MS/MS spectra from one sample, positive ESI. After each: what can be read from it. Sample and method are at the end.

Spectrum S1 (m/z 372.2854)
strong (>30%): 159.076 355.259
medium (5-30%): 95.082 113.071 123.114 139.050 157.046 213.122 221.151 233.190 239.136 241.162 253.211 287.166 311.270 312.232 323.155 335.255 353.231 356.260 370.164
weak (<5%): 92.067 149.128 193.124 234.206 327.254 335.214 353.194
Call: Tentative composition C19H38N3O4+. Elutes at 310 s.
Peak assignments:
113.071: C5H9N2O+
139.050: C6H7N2O2+
149.128: C6H17N2O2+
159.076: C6H11N2O3+
193.124: C12H17O2+
213.122: C10H17N2O3+
221.151: C9H21N2O4+
233.190: C16H25O+
234.206: C12H28NO3+
311.270: C18H35N2O2+ loss of CH3NO2
355.259: C19H35N2O4+ loss of NH3

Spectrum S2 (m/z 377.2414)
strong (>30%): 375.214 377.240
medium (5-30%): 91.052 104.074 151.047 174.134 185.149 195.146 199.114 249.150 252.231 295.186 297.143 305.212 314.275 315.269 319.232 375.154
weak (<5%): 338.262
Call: Ion formula C19H34N2NaO4+; adduct and structure open. This ion alone may not settle the call. Elutes at 317 s.

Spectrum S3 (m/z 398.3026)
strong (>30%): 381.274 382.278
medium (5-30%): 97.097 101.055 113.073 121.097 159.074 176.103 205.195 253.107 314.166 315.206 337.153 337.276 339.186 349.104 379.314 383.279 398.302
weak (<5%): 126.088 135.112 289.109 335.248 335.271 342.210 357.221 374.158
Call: Tentative composition C21H40N3O4+. Elutes at 331 s.
Peak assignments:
121.097: C4H13N2O2+
135.112: C5H15N2O2+
176.103: C6H14N3O3+
205.195: C15H25+
335.271: C20H35N2O2+ loss of CH5NO2
381.274: C21H37N2O4+ loss of NH3
398.302: C21H40N3O4+ precursor

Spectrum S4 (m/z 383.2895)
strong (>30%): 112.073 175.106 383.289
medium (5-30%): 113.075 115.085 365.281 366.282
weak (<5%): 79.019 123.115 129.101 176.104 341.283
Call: C21H39N2O4+; most likely C21H38N2O4 as [M+H]+. No structure assigned. Elutes at 325 s.
Peak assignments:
79.019: C5H3O+
115.085: C5H11N2O+
123.115: C9H15+
129.101: C6H13N2O+
175.106: C7H15N2O3+
341.283: C19H37N2O3+ loss of C2H2O
365.281: C21H37N2O3+ loss of H2O
383.289: C21H39N2O4+ precursor

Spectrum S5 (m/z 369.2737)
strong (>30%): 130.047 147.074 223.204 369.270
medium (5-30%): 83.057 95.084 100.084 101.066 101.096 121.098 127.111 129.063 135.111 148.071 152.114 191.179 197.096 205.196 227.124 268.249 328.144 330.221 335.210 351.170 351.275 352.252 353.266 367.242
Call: C20H37N2O4+; most likely C20H36N2O4 as [M+H]+. No structure assigned. Elutes at 331 s.

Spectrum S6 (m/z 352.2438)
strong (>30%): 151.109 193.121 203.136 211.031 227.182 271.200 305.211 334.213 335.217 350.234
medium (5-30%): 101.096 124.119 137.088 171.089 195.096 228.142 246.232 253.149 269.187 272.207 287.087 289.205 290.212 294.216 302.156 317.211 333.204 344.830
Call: Tentative composition C20H34NO4+. This scan alone may not settle the call. Elutes at 309 s.

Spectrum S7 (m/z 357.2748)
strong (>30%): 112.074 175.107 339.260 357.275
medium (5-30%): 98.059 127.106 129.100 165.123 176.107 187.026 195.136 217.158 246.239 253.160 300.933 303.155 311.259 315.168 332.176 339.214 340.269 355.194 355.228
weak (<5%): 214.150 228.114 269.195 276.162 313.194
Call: Candidate ion formulas, none certain: C19H37N2O4+ 0.29. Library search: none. Elutes at 308 s.

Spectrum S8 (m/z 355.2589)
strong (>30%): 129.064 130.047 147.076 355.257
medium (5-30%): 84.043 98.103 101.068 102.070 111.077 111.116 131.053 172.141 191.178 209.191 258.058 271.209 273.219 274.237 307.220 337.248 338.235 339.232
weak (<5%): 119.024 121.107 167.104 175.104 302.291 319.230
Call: Ion formula C19H35N2O4+; adduct and structure open. Class: Carboxylic acids and derivatives. Elutes at 316 s.
Peak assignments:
84.043: C4H6NO+
111.116: C8H15+
129.064: C5H9N2O2+
147.076: C5H11N2O3+
167.104: C5H15N2O4+
191.178: C14H23+
209.191: C14H25O+
274.237: C15H32NO3+ loss of C4H3NO
337.248: C19H33N2O3+ loss of H2O
338.235: C19H32NO4+ loss of NH3
355.257: C19H35N2O4+ precursor

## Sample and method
Organism: Homo sapiens
Acquired on: maXis
Preparation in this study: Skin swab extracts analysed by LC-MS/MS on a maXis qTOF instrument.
Sample metadata: material: skin swab extract
Dataset: skin swabs
Accession: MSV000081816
